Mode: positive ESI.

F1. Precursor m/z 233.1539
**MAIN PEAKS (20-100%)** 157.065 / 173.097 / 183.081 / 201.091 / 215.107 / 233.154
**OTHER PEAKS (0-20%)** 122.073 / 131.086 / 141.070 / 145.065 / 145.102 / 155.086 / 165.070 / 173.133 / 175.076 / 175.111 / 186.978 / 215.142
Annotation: Fragments with one fitting formula: 173.133 C13H17+, 145.102 C11H13+, 131.086 C10H11+. Retention 8.2 min.

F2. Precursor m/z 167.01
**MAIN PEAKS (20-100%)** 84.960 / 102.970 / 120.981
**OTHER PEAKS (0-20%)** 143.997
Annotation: Likely calcium adduct ion: CaC3H8N2O2Na+. Retention 8.2 min.

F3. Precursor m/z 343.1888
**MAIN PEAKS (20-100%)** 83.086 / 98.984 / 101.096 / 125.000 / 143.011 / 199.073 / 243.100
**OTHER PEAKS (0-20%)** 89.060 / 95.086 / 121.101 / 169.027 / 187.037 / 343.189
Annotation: Fragments with one fitting formula: 101.096 C6H13O+, 95.086 C7H11+, 89.060 C4H9O2+, 83.086 C6H11+. Retention 8.2 min.

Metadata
Mass spectrometer: Q-Exactive
Material: culture dissolved organic matter
Extract: unfiltered
Run type: medium control
Title: Pseudonitzschia Metabolomes
